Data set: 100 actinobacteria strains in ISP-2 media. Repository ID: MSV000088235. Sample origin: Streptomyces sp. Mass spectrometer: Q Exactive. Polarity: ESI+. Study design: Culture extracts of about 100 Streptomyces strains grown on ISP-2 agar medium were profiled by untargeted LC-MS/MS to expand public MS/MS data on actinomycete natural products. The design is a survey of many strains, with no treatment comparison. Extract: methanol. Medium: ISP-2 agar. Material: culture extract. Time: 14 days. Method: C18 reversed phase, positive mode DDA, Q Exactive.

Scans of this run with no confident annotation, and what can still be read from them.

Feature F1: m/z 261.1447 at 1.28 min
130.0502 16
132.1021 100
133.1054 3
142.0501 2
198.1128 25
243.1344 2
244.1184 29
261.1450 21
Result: Tentatively gamma-Glutamylleucine, CC(C)CC(NC(=O)CCC(N)C(=O)O)C(=O)O or a related isomer (C11H20N2O5, [M+H]+). Likely class: Carboxylic acids and derivatives.
Chance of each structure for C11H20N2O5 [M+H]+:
gamma-Glutamylleucine, CC(C)CC(NC(=O)CCC(N)C(=O)O)C(=O)O 0.67
gamma-Glu-Ile, CCC(C)C(NC(=O)CCC(N)C(=O)O)C(=O)O 0.09
none of these 0.24
Peak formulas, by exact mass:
130.0502: C5H8NO3+
132.1021: C6H14NO2+
198.1128: C10H16NO3+ (CH5NO2 lost)
244.1184: C11H18NO5+ (NH3 lost)
261.1450: C11H21N2O5+ (precursor)

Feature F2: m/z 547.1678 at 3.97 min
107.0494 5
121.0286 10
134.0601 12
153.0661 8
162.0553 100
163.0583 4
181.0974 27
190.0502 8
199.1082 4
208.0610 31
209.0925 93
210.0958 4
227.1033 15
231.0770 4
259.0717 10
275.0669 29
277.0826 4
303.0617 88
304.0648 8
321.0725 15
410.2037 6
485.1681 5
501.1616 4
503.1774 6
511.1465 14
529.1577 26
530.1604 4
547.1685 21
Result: Candidate ion formulas, none certain: C27H28N2NaO9+ (97% of fragment height). Losses from the precursor: H2O to 529.1577, 2 H2O to 511.1465. Low-mass fragments fit 153.0661 C7H9N2O2+, 107.0494 C7H7O+.

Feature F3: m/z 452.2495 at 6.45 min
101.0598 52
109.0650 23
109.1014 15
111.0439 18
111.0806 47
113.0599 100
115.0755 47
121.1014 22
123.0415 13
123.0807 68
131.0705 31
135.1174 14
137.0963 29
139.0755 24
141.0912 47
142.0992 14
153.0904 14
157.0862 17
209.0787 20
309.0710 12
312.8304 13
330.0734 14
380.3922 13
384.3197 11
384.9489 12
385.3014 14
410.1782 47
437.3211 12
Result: Ion formula probably C20H38NO10+.
Peak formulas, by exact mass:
101.0598: C5H9O2+
109.0650: C7H9O+
109.1014: C8H13+
111.0439: C6H7O2+
111.0806: C7H11O+
113.0599: C6H9O2+
115.0755: C6H11O2+
121.1014: C9H13+
123.0807: C8H11O+
131.0705: C6H11O3+
135.1174: C10H15+
137.0963: C9H13O+
139.0755: C8H11O2+
141.0912: C8H13O2+
153.0904: C9H13O2+
157.0862: C8H13O3+

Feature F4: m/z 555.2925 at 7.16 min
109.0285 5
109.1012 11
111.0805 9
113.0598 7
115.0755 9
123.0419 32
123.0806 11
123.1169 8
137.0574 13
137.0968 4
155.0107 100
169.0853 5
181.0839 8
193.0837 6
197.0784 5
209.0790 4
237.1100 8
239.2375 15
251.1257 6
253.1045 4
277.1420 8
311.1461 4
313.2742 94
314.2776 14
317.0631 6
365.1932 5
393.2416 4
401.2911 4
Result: Ion formula probably C25H48O11P+. Another ion of the same compound would help confirm this.
Peak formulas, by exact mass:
109.0285: C6H5O2+
109.1012: C8H13+
111.0805: C7H11O+
113.0598: C6H9O2+
115.0755: C6H11O2+
123.0806: C8H11O+
123.1169: C9H15+
137.0968: C9H13O+
155.0107: C3H8O5P+
169.0853: C9H13O3+
239.2375: C16H31O+
277.1420: C16H21O4+
313.2742: C19H37O3+
317.0631: C9H18O10P+
393.2416: C19H38O6P+
401.2911: C22H41O6+

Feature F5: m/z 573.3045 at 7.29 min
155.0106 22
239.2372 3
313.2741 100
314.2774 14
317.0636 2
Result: Likely the lipid LPI 16:0 (C25H49O12P, [M+H]+).
Peak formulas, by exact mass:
155.0106: C3H8O5P+
313.2741: C19H37O3+

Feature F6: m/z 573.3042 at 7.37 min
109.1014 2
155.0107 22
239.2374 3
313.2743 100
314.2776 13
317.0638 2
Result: Likely the lipid LPI 16:0 (C25H49O12P, [M+H]+).
Peak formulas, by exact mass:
155.0107: C3H8O5P+
313.2743: C19H37O3+

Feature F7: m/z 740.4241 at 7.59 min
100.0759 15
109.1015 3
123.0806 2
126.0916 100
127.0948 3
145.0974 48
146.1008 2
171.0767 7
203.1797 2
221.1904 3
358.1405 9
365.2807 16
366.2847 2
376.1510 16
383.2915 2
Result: Ion formula probably C39H58N5O9+. A better scan would help confirm this.
Peak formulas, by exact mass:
100.0759: C5H10NO+
126.0916: C7H12NO+
145.0974: C6H13N2O2+
171.0767: C7H11N2O3+
358.1405: C18H20N3O5+
365.2807: C21H37N2O3+
376.1510: C18H22N3O6+

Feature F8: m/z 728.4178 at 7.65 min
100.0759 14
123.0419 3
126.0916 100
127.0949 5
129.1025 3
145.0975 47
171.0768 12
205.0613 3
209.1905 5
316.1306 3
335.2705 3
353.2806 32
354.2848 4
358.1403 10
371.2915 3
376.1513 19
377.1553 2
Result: Low-mass fragments fit 126.0916 C7H12NO+, 100.0759 C5H10NO+.

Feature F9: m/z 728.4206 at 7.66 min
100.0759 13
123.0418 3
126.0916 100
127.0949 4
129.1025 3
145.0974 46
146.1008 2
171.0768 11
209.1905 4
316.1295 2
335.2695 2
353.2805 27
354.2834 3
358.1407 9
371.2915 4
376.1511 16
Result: Ion formula probably C38H58N5O9+. A better scan would help confirm this.
Peak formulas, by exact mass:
100.0759: C5H10NO+
126.0916: C7H12NO+
145.0974: C6H13N2O2+
171.0768: C7H11N2O3+
353.2805: C20H37N2O3+
358.1407: C18H20N3O5+
376.1511: C18H22N3O6+

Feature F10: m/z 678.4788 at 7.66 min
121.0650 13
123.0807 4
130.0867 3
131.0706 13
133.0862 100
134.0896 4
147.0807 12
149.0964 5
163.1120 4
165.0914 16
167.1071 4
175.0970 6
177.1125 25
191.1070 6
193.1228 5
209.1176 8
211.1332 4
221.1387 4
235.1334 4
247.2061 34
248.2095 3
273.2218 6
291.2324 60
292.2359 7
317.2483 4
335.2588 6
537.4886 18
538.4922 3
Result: Tentatively CCCCCCCCCc1ccc(OCCOCCOCCOCCOCCOCCOCCOCCOCCOCCO)cc1 or a related isomer (C35H64O11, [M+NH4]+).
Chance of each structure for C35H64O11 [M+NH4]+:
CCCCCCCCCc1ccc(OCCOCCOCCOCCOCCOCCOCCOCCOCCOCCO)cc1 0.20
CCCCCC(C)(CC)c1ccc(OCCOCCOCCOCCOCCOCCOCCOCCOCCOCCO)cc1 0.03
none of these 0.77
Peak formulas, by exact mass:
121.0650: C8H9O+
123.0807: C8H11O+
131.0706: C6H11O3+
133.0862: C6H13O3+
147.0807: C10H11O+
149.0964: C10H13O+
165.0914: C10H13O2+
175.0970: C8H15O4+
177.1125: C8H17O4+
191.1070: C12H15O2+
193.1228: C12H17O2+
209.1176: C12H17O3+
211.1332: C12H19O3+
247.2061: C17H27O+
273.2218: C19H29O+
291.2324: C19H31O2+
335.2588: C21H35O3+
537.4886: C34H65O4+

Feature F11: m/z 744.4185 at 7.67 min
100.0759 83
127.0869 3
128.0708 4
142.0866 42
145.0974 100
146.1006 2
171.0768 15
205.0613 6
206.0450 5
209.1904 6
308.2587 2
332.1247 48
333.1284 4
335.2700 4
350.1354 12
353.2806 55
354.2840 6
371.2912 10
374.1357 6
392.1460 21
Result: Ion formula probably C38H58N5O10+.
Peak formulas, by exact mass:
100.0759: C5H10NO+
142.0866: C7H12NO2+
145.0974: C6H13N2O2+
171.0768: C7H11N2O3+
205.0613: C10H9N2O3+
209.1904: C14H25O+
332.1247: C16H18N3O5+
335.2700: C20H35N2O2+
350.1354: C16H20N3O6+
353.2806: C20H37N2O3+
371.2912: C20H39N2O4+
374.1357: C18H20N3O6+
392.1460: C18H22N3O7+

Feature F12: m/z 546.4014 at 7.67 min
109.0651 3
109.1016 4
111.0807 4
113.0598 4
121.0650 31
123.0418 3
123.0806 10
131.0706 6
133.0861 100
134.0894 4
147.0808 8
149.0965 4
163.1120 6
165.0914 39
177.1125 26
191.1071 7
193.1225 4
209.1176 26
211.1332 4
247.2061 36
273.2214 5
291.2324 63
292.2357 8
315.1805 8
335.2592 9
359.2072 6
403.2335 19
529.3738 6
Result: Tentatively CCCCCCCCCc1ccc(OCCOCCOCCOCCOCCOCCOCCO)cc1 or a related isomer (C29H52O8, [M+NH4]+).
Chance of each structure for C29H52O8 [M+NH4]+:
CCCCCCCCCc1ccc(OCCOCCOCCOCCOCCOCCOCCO)cc1 0.21
CCCCCCC(C)(C)c1ccc(OCCOCCOCCOCCOCCOCCOCCO)cc1 0.17
none of these 0.62
Peak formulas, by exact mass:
109.1016: C8H13+
113.0598: C6H9O2+
121.0650: C8H9O+
123.0806: C8H11O+
131.0706: C6H11O3+
147.0808: C10H11O+
149.0965: C10H13O+
163.1120: C11H15O+
165.0914: C10H13O2+
191.1071: C12H15O2+
209.1176: C12H17O3+
211.1332: C12H19O3+
247.2061: C17H27O+
273.2214: C19H29O+
291.2324: C19H31O2+
315.1805: C16H27O6+
359.2072: C18H31O7+
403.2335: C20H35O8+
529.3738: C29H53O8+ (NH3 lost)

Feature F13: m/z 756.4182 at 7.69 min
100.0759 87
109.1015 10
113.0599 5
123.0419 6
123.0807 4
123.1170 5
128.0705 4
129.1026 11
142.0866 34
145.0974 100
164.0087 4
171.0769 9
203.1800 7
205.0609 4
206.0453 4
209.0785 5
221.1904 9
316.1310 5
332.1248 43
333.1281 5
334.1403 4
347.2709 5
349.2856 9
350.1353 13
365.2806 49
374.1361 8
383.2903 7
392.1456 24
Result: Low-mass fragments fit 145.0974 C6H13N2O2+, 142.0866 C7H12NO2+, 129.1026 C6H13N2O+, 123.1170 C9H15+, 109.1015 C8H13+, 100.0759 C5H10NO+.

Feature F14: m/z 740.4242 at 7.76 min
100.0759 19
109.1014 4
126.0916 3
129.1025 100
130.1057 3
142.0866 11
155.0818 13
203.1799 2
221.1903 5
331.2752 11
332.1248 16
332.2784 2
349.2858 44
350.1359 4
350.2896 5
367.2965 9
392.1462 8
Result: Ion formula probably C39H58N5O9+.
Peak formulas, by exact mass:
100.0759: C5H10NO+
129.1025: C6H13N2O+
142.0866: C7H12NO2+
155.0818: C7H11N2O2+
221.1903: C15H25O+
331.2752: C21H35N2O+
332.1248: C16H18N3O5+
349.2858: C21H37N2O2+
367.2965: C21H39N2O3+
392.1462: C18H22N3O7+

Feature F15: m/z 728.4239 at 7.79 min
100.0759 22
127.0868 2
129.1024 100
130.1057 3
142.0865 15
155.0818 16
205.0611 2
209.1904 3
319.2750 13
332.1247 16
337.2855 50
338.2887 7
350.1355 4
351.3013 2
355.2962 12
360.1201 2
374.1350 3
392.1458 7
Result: C38H58N5O9+; most likely C38H57N5O9 as [M+H]+. No structure assigned. A better scan would help confirm this.
Peak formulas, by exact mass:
100.0759: C5H10NO+
129.1024: C6H13N2O+
142.0865: C7H12NO2+
155.0818: C7H11N2O2+
319.2750: C20H35N2O+
332.1247: C16H18N3O5+
337.2855: C20H37N2O2+
355.2962: C20H39N2O3+
392.1458: C18H22N3O7+

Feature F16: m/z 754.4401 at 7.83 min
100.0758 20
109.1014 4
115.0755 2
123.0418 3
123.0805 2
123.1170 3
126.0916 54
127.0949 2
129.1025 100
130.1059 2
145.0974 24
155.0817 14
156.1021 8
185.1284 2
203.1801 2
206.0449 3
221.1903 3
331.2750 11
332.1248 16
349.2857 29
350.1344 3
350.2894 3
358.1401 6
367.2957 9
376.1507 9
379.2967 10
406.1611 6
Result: Low-mass fragments fit 156.1021 C8H14NO2+, 155.0817 C7H11N2O2+, 145.0974 C6H13N2O2+, 129.1025 C6H13N2O+, 126.0916 C7H12NO+, 100.0758 C5H10NO+.

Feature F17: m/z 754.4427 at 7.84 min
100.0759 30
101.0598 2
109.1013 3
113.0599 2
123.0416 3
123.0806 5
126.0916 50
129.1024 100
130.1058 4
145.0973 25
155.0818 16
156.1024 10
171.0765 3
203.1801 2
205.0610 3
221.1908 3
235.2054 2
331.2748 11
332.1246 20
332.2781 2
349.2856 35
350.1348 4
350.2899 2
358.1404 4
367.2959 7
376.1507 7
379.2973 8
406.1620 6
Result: Low-mass fragments fit 156.1024 C8H14NO2+, 145.0973 C6H13N2O2+, 129.1024 C6H13N2O+, 126.0916 C7H12NO+, 100.0759 C5H10NO+.

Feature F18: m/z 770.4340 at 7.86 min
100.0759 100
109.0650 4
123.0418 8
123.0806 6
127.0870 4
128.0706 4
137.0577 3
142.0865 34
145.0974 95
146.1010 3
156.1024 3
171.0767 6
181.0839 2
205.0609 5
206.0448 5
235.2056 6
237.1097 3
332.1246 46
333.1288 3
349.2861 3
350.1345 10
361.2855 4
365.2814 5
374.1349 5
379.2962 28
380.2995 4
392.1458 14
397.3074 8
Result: Low-mass fragments fit 145.0974 C6H13N2O2+, 142.0865 C7H12NO2+, 123.0806 C8H11O+, 100.0759 C5H10NO+.

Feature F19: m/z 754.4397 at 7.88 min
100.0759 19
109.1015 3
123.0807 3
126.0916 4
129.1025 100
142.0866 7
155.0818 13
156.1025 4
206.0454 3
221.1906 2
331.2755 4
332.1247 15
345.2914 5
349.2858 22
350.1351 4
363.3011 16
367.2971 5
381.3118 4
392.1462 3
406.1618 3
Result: Ion formula probably C40H60N5O9+. Another ion of the same compound would help confirm this.
Peak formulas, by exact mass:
100.0759: C5H10NO+
129.1025: C6H13N2O+
142.0866: C7H12NO2+
155.0818: C7H11N2O2+
156.1025: C8H14NO2+
331.2755: C21H35N2O+
332.1247: C16H18N3O5+
345.2914: C22H37N2O+
349.2858: C21H37N2O2+
363.3011: C22H39N2O2+
367.2971: C21H39N2O3+
